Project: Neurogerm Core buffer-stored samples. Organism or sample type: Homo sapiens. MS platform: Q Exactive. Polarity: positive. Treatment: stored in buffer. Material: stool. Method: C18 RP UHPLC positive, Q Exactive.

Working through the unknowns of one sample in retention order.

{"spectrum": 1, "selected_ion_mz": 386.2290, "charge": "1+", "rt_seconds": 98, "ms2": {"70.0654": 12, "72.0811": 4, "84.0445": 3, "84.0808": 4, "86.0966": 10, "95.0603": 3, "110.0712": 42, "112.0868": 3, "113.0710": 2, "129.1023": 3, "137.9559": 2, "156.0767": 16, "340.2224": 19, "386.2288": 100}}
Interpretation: Best ion formula, uncertain: C18H32N3O6+. Class: Carboxylic acids and derivatives.
Assigned peaks: 70.0654 = C4H8N+ | 72.0811 = C4H10N+ | 84.0445 = C4H6NO+ | 84.0808 = C5H10N+ | 86.0966 = C5H12N+ | 95.0603 = C5H7N2+ | 110.0712 = C5H8N3+ | 112.0868 = C5H10N3+ | 113.0710 = C5H9N2O+ | 129.1023 = C6H13N2O+ | 156.0767 = C6H10N3O2+ | 340.2224 = C17H30N3O4+ (CH2O2 lost) | 386.2288 = C18H32N3O6+ (precursor)

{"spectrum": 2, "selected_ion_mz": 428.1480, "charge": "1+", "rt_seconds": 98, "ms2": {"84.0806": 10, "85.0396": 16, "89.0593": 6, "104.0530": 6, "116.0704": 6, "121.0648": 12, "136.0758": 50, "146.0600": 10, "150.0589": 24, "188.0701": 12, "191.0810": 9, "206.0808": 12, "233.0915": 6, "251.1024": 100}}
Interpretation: [M+H]+ of C18H25N3O7S; probably Asp-Tyr-Met, CSCCC(NC(=O)C(Cc1ccc(O)cc1)NC(=O)C(N)CC(=O)O)C(=O)O or a near isomer. Class: Polypeptides.
Assigned peaks: 84.0806 = C5H10N+ | 85.0396 = C3H5N2O+ | 89.0593 = C4H9O2+ | 104.0530 = C4H10NS+ | 116.0704 = C5H10NO2+ | 121.0648 = C8H9O+ | 136.0758 = C8H10NO+ | 146.0600 = C9H8NO+ | 150.0589 = C5H12NO2S+ | 188.0701 = C11H10NO2+ | 191.0810 = C10H11N2O2+ | 206.0808 = C11H12NO3+ | 233.0915 = C12H13N2O3+ | 251.1024 = C12H15N2O4+
Candidates for C18H25N3O7S [M+H]+, with the chance of each: Asp-Tyr-Met, CSCCC(NC(=O)C(Cc1ccc(O)cc1)NC(=O)C(N)CC(=O)O)C(=O)O 0.71 | something else 0.29

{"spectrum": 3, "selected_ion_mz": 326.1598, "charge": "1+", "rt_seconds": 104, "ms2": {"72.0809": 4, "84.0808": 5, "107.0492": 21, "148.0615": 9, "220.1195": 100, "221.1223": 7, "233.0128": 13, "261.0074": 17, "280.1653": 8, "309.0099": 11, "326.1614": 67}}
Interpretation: Best ion formula, uncertain: C17H20N5O2+.
Assigned peaks: 72.0809 = C4H10N+ | 84.0808 = C5H10N+ | 107.0492 = C7H7O+ | 148.0615 = C6H6N5+ | 220.1195 = C10H14N5O+ | 326.1614 = C17H20N5O2+ (precursor)
Candidates for C17H19N5O2 [M+H]+, with the chance of each: 4-[[[9-(oxan-2-yl)purin-6-yl]amino]methyl]phenol, Oc1ccc(CNc2ncnc3c2ncn3C2CCCCO2)cc1 0.43 | 2-[[[9-(oxan-2-yl)purin-6-yl]amino]methyl]phenol, Oc1ccccc1CNc1ncnc2c1ncn2C1CCCCO1 0.03 | something else 0.54

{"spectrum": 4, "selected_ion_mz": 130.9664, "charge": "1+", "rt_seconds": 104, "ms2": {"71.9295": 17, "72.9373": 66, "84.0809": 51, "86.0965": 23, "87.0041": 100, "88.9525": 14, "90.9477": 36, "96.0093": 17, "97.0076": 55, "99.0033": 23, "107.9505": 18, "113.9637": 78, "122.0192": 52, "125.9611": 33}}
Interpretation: Probably not a sample metabolite as such: iron adduct ion, FeC2H5NO2+.

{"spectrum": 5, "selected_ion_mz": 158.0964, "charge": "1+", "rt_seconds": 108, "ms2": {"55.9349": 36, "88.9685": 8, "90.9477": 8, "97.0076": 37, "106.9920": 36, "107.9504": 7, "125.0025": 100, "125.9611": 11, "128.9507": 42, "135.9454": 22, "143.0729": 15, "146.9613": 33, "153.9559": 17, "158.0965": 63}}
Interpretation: The ion is C11H12N+. Possibly formed in the source. Some main peaks are unassigned, so the spectrum may be mixed.

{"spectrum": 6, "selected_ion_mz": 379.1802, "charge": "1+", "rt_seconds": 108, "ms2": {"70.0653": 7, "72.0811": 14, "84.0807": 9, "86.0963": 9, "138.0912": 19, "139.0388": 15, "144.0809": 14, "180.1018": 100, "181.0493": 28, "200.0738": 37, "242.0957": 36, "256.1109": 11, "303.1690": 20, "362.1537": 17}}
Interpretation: Neutral losses: NH3 to 362.1537. Low-mass fragments fit 144.0809 C10H10N+, 139.0388 C7H7O3+, 138.0912 C8H12NO+, 86.0963 C5H12N+, 84.0807 C5H10N+, 72.0811 C4H10N+, 70.0653 C4H8N+.

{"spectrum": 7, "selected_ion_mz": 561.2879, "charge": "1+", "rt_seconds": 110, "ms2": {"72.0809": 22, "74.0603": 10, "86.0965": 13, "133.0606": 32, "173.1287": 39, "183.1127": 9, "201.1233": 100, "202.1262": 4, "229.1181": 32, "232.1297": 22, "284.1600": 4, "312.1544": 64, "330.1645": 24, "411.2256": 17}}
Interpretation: Best ion formula, uncertain: C23H41N6O10+.
Assigned peaks: 72.0809 = C4H10N+ | 74.0603 = C3H8NO+ | 86.0965 = C5H12N+ | 133.0606 = C4H9N2O3+ | 173.1287 = C8H17N2O2+ | 183.1127 = C9H15N2O2+ | 201.1233 = C9H17N2O3+ | 229.1181 = C10H17N2O4+ | 232.1297 = C9H18N3O4+ | 284.1600 = C13H22N3O4+ | 312.1544 = C14H22N3O5+

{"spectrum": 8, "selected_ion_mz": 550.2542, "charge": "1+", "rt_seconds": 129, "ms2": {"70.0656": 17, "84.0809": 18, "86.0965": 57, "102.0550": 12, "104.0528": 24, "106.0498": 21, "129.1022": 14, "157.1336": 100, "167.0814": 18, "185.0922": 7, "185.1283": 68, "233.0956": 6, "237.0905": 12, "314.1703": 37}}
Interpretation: Best ion formula, uncertain: C22H40N5O9S+.
Assigned peaks: 70.0656 = C4H8N+ | 84.0809 = C5H10N+ | 86.0965 = C5H12N+ | 102.0550 = C4H8NO2+ | 104.0528 = C4H10NS+ | 106.0498 = C3H8NO3+ | 129.1022 = C6H13N2O+ | 157.1336 = C8H17N2O+ | 167.0814 = C8H11N2O2+ | 185.0922 = C8H13N2O3+ | 185.1283 = C9H17N2O2+ | 314.1703 = C14H24N3O5+

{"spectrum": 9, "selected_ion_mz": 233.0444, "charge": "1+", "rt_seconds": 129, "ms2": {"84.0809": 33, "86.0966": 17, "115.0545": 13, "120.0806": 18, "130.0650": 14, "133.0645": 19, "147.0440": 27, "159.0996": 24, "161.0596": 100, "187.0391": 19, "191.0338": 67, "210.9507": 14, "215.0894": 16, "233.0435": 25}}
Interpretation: Neutral losses: C2H2O to 191.0338, CH2O2 to 187.0391, C3H2O3 to 147.0440. Low-mass fragments fit 115.0545 C9H7+, 84.0809 C5H10N+. Possible markers: 84.0809 (lysine or pipecolate immonium).

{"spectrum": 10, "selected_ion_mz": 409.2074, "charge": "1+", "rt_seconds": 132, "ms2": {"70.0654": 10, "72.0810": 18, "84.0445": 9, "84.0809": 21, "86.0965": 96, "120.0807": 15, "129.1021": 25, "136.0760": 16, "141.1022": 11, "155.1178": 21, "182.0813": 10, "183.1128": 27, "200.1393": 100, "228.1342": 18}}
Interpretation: Tentatively Asn-Ile-Tyr, CCC(C)C(NC(=O)C(N)CC(N)=O)C(=O)NC(Cc1ccc(O)cc1)C(=O)O or a related isomer (C19H28N4O6, [M+H]+).
Assigned peaks: 70.0654 = C4H8N+ | 72.0810 = C4H10N+ | 84.0445 = C4H6NO+ | 84.0809 = C5H10N+ | 86.0965 = C5H12N+ | 120.0807 = C8H10N+ | 129.1021 = C6H13N2O+ | 136.0760 = C8H10NO+ | 141.1022 = C7H13N2O+ | 155.1178 = C8H15N2O+ | 182.0813 = C9H12NO3+ | 183.1128 = C9H15N2O2+ | 200.1393 = C9H18N3O2+ | 228.1342 = C10H18N3O3+
Candidates for C19H28N4O6 [M+H]+, with the chance of each: Asn-Ile-Tyr, CCC(C)C(NC(=O)C(N)CC(N)=O)C(=O)NC(Cc1ccc(O)cc1)C(=O)O 0.18 | Asn-Leu-Tyr, CC(C)CC(NC(=O)C(N)CC(N)=O)C(=O)NC(Cc1ccc(O)cc1)C(=O)O 0.04 | Ile-Asn-Tyr, CCC(C)C(N)C(=O)NC(CC(N)=O)C(=O)NC(Cc1ccc(O)cc1)C(=O)O 0.04 | something else 0.74

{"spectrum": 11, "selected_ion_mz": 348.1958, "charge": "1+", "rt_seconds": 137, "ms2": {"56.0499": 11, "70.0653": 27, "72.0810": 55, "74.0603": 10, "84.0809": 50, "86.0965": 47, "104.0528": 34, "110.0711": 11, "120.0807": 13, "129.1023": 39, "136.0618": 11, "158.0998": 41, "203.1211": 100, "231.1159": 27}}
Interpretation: Tentatively Met-Val-Val, CSCCC(N)C(=O)NC(C(=O)NC(C(=O)O)C(C)C)C(C)C or a related isomer (C15H29N3O4S, [M+H]+). Class: Carboxylic acids and derivatives.
Assigned peaks: 56.0499 = C3H6N+ | 70.0653 = C4H8N+ | 72.0810 = C4H10N+ | 74.0603 = C3H8NO+ | 84.0809 = C5H10N+ | 86.0965 = C5H12N+ | 104.0528 = C4H10NS+ | 110.0711 = C5H8N3+ | 120.0807 = C8H10N+ | 129.1023 = C6H13N2O+ | 158.0998 = C8H16NS+ | 203.1211 = C9H19N2OS+ | 231.1159 = C10H19N2O2S+
Candidates for C15H29N3O4S [M+H]+, with the chance of each: Met-Val-Val, CSCCC(N)C(=O)NC(C(=O)NC(C(=O)O)C(C)C)C(C)C 0.63 | something else 0.37

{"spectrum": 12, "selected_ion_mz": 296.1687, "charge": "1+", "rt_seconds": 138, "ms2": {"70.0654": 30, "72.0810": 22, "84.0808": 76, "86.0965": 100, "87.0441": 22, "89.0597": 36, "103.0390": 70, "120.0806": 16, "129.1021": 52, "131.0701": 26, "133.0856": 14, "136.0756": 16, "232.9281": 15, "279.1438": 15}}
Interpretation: Best ion formula, uncertain: C12H26NO7+.
Assigned peaks: 87.0441 = C4H7O2+ | 89.0597 = C4H9O2+ | 103.0390 = C4H7O3+ | 131.0701 = C6H11O3+ | 133.0856 = C6H13O3+ | 279.1438 = C12H23O7+ (NH3 lost)

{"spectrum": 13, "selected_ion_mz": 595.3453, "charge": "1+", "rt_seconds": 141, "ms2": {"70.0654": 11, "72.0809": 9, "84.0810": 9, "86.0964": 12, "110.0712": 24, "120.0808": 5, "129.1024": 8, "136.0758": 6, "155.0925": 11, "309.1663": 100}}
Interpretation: Low-mass fragments fit 155.0925 C6H11N4O+, 136.0758 C8H10NO+, 129.1024 C6H13N2O+, 120.0808 C8H10N+, 110.0712 C5H8N3+, 86.0964 C5H12N+, 84.0810 C5H10N+, 72.0809 C4H10N+, 70.0654 C4H8N+. Possible markers: 110.0712 (histidine immonium). Formula candidates: C28H47N6O8+ 0.09.

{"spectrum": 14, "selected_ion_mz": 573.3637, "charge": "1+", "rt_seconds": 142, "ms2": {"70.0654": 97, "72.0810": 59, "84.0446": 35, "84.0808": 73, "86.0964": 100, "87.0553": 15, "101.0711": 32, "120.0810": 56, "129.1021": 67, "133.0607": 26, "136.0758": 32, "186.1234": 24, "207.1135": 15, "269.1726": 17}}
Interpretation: Low-mass fragments fit 136.0758 C8H10NO+, 129.1021 C6H13N2O+, 120.0810 C8H10N+, 101.0711 C4H9N2O+, 87.0553 C3H7N2O+, 86.0964 C5H12N+, 84.0808 C5H10N+, 84.0446 C4H6NO+, 72.0810 C4H10N+, 70.0654 C4H8N+. Possible markers: 136.0758 (tyrosine immonium), 120.0810 (phenylalanine immonium), 86.0964 (leucine or isoleucine immonium). Formula candidates: C31H49N4O6+ 0.36.

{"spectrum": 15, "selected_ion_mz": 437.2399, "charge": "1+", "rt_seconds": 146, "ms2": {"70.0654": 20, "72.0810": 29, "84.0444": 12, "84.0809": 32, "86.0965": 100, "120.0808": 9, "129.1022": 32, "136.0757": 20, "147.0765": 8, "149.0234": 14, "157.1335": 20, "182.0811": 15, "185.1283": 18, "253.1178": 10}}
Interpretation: Low-mass fragments fit 157.1335 C8H17N2O+, 147.0765 C5H11N2O3+, 136.0757 C8H10NO+, 129.1022 C6H13N2O+, 120.0808 C8H10N+, 86.0965 C5H12N+, 84.0809 C5H10N+, 84.0444 C4H6NO+, 72.0810 C4H10N+, 70.0654 C4H8N+. Possible markers: 136.0757 (tyrosine immonium), 86.0965 (leucine or isoleucine immonium), 84.0809 (lysine or pipecolate immonium). Formula candidates: C21H33N4O6+ 0.10.

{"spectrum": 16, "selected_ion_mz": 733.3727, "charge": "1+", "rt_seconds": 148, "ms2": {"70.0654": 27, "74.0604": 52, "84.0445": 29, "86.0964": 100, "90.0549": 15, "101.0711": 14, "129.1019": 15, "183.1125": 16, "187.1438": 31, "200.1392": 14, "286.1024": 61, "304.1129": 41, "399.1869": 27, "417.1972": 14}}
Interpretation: Low-mass fragments fit 129.1019 C6H13N2O+, 101.0711 C4H9N2O+, 90.0549 C3H8NO2+, 86.0964 C5H12N+, 84.0445 C4H6NO+, 74.0604 C3H8NO+, 70.0654 C4H8N+. Possible markers: 86.0964 (leucine or isoleucine immonium), 84.0445 (glutamate or glutamine fragment), 70.0654 (proline immonium).

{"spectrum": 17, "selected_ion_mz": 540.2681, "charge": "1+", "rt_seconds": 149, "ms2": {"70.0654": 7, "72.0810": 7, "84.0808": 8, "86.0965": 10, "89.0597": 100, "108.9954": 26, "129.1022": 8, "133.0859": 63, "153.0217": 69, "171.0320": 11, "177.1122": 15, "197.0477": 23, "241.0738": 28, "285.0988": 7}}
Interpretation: Low-mass fragments fit 133.0859 C6H13O3+, 129.1022 C6H13N2O+, 89.0597 C4H9O2+, 86.0965 C5H12N+, 84.0808 C5H10N+, 72.0810 C4H10N+, 70.0654 C4H8N+. Possible markers: 133.0859 (polyethylene glycol unit), 89.0597 (polyethylene glycol unit).

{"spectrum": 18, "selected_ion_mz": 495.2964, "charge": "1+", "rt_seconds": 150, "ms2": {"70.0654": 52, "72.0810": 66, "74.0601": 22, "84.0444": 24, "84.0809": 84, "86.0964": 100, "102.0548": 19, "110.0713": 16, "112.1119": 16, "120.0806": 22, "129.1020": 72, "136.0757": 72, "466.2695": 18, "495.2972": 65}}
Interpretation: Ion C28H39N4O4+, likely [M+H]+ of C28H38N4O4; structure open.
Assigned peaks: 70.0654 = C4H8N+ | 72.0810 = C4H10N+ | 74.0601 = C3H8NO+ | 84.0444 = C4H6NO+ | 84.0809 = C5H10N+ | 86.0964 = C5H12N+ | 102.0548 = C4H8NO2+ | 110.0713 = C5H8N3+ | 112.1119 = C7H14N+ | 120.0806 = C8H10N+ | 129.1020 = C6H13N2O+ | 136.0757 = C8H10NO+ | 466.2695 = C27H36N3O4+ (CH3N lost) | 495.2972 = C28H39N4O4+ (precursor)
Candidates for C28H38N4O4 [M+H]+, with the chance of each: O=C1CC2NCCCNCCCCN(CCCN1)C(=O)CCc1ccc(O)c(c1)Oc1ccc2cc1 (in silico) 0.17 | something else 0.83

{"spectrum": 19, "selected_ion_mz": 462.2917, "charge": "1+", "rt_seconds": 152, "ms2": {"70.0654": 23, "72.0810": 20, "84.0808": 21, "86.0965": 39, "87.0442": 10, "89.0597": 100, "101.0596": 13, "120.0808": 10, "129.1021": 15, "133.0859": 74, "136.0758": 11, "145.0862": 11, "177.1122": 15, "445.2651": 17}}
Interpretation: Best ion formula, uncertain: C19H44NO11+. This scan alone may not settle the call.
Assigned peaks: 87.0442 = C4H7O2+ | 89.0597 = C4H9O2+ | 101.0596 = C5H9O2+ | 133.0859 = C6H13O3+ | 145.0862 = C7H13O3+ | 177.1122 = C8H17O4+ | 445.2651 = C19H41O11+ (NH3 lost)

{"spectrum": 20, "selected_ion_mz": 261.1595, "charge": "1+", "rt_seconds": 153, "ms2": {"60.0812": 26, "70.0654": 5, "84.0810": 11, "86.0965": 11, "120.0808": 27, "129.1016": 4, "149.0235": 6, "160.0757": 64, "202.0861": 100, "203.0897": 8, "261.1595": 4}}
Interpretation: [M]+ of C15H21N2O2, probably COC(=O)C(Cc1c[nH]c2ccccc12)[N+](C)(C)C. Class: Carboxylic acids and derivatives.
Assigned peaks: 60.0812 = C3H10N+ protonated trimethylamine | 70.0654 = C4H8N+ | 84.0810 = C5H10N+ | 86.0965 = C5H12N+ | 120.0808 = C8H10N+ | 129.1016 = C6H13N2O+ | 160.0757 = C10H10NO+ | 202.0861 = C12H12NO2+ (piece *C(Cc1c[nH]c2ccccc12)C(=O)OC) | 261.1595 = C15H21N2O2+ (precursor)
Candidates for C15H21N2O2 [M]+, with the chance of each: COC(=O)C(Cc1c[nH]c2ccccc12)[N+](C)(C)C 0.70 | something else 0.30

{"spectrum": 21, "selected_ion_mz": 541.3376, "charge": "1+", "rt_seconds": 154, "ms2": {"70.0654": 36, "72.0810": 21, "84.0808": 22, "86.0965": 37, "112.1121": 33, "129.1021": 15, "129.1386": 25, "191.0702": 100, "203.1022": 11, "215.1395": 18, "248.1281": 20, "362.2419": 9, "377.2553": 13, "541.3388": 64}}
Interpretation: Ion C30H45N4O5+, likely [M+H]+ of C30H44N4O5; structure open.
Assigned peaks: 70.0654 = C4H8N+ | 72.0810 = C4H10N+ | 84.0808 = C5H10N+ | 86.0965 = C5H12N+ | 112.1121 = C7H14N+ | 129.1021 = C6H13N2O+ | 129.1386 = C7H17N2+ | 191.0702 = C11H11O3+ | 203.1022 = C8H15N2O4+ | 215.1395 = C10H19N2O3+ | 248.1281 = C14H18NO3+ | 377.2553 = C20H33N4O3+ | 541.3388 = C30H45N4O5+ (precursor)
Candidates for C30H44N4O5 [M+H]+, with the chance of each: COc1ccc(C=CC(=O)NCCCNCCCCNCCCNC(=O)CCc2ccc(O)cc2)cc1OC (in silico) 0.06 | COc1ccc(C=CC(=O)NCCCNCCCCN(CCCN)C(=O)CCc2ccc(O)cc2)cc1OC (in silico) 0.04 | something else 0.90

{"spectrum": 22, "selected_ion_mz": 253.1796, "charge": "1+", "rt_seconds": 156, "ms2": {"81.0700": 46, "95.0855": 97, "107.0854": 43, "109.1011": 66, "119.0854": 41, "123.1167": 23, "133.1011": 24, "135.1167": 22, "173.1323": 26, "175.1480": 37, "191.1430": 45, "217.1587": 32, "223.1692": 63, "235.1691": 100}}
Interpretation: Neutral losses: H2O to 235.1691, CH2O to 223.1692, 2 H2O to 217.1587. Low-mass fragments fit 135.1167 C10H15+, 133.1011 C10H13+, 123.1167 C9H15+, 119.0854 C9H11+, 109.1011 C8H13+, 107.0854 C8H11+, 95.0855 C7H11+, 81.0700 C6H9+.

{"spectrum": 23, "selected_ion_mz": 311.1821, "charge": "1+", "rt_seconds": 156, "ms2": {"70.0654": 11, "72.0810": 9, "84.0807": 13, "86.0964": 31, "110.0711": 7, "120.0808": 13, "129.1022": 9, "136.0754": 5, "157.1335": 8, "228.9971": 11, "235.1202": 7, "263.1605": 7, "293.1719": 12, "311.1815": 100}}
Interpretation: Neutral losses: H2O to 293.1719. Formula candidates: C13H23N6O3+ 0.87. Under C13H23N6O3+: assigned ions: 293.1719 C13H21N6O2+, 263.1605 C12H19N6O+, 157.1335 C8H17N2O+, 136.0754 C8H10NO+, 129.1022 C6H13N2O+, 120.0808 C8H10N+, 110.0711 C5H8N3+, 86.0964 C5H12N+, 84.0807 C5H10N+, 72.0810 C4H10N+, 70.0654 C4H8N+.

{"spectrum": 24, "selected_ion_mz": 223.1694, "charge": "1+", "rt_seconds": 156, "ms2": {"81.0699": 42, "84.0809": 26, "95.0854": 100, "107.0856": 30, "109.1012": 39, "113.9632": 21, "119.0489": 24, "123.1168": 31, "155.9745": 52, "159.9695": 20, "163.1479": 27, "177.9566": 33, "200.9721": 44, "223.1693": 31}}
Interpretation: Neutral losses: C2H4O2 to 163.1479. Low-mass fragments fit 163.1479 C12H19+, 123.1168 C9H15+, 109.1012 C8H13+, 107.0856 C8H11+, 95.0854 C7H11+, 81.0699 C6H9+.

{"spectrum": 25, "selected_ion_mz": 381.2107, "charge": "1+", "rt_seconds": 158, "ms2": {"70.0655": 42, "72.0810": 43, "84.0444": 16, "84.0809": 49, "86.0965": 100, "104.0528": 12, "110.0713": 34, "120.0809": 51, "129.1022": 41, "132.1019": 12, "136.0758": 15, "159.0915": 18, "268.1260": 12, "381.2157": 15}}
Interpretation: Ion C16H30N4NaO5+, likely [M+Na]+ of C16H30N4O5; structure open. This scan alone may not settle the call.
Assigned peaks: 70.0655 = C4H8N+ | 72.0810 = C4H10N+ | 84.0444 = C4H6NO+ | 84.0809 = C5H10N+ | 86.0965 = C5H12N+ | 110.0713 = C5H8N3+ | 120.0809 = C8H10N+ | 129.1022 = C6H13N2O+ | 132.1019 = C6H14NO2+ | 136.0758 = C8H10NO+ | 159.0915 = C10H11N2+ | 268.1260 = C10H19N3NaO4+

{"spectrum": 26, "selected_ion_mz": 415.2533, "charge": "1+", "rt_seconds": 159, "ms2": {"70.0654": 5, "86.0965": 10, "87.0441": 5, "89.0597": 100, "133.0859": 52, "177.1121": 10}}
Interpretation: Low-mass fragments fit 133.0859 C6H13O3+, 89.0597 C4H9O2+, 87.0441 C4H7O2+, 86.0965 C5H12N+, 70.0654 C4H8N+. Possible markers: 133.0859 (polyethylene glycol unit), 89.0597 (polyethylene glycol unit). Formula candidates: C19H35N4O6+ 0.08.

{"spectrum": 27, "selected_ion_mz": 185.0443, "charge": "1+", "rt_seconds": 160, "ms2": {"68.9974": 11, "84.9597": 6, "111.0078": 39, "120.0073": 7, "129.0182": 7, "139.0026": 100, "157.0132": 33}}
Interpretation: Ion C8H9O5+, likely [M+H]+ of C8H8O5; structure open.
Assigned peaks: 68.9974 = C3HO2+ | 111.0078 = C5H3O3+ (C3H6O2 lost) | 129.0182 = C5H5O4+ (C3H4O lost) | 157.0132 = C6H5O5+ (C2H4 lost)
Candidates for C8H8O5 [M+H]+, with the chance of each: ethyl 2-(2,5-dioxofuran-3-yl)acetate, CCOC(=O)CC1=CC(=O)OC1=O 0.12 | ethyl 3-hydroxy-4-oxopyran-2-carboxylate, CCOC(=O)c1occc(=O)c1O 0.03 | something else 0.85

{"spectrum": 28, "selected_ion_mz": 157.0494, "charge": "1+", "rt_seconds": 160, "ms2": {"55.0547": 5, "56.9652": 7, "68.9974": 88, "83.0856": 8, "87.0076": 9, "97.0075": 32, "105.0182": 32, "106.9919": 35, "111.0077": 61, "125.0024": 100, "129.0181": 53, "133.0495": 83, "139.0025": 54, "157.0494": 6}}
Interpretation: The ion is C7H9O4+.

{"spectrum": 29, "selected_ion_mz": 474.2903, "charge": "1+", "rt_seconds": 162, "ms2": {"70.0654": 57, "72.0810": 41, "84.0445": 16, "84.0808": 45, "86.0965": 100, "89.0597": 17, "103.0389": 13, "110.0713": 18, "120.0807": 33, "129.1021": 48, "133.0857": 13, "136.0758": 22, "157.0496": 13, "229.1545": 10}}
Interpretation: Best ion formula, uncertain: C21H40N5O7+.
Assigned peaks: 70.0654 = C4H8N+ | 72.0810 = C4H10N+ | 84.0445 = C4H6NO+ | 84.0808 = C5H10N+ | 86.0965 = C5H12N+ | 89.0597 = C4H9O2+ | 103.0389 = C4H7O3+ | 110.0713 = C5H8N3+ | 120.0807 = C8H10N+ | 129.1021 = C6H13N2O+ | 133.0857 = C6H13O3+ | 136.0758 = C8H10NO+ | 157.0496 = C7H9O4+ | 229.1545 = C11H21N2O3+
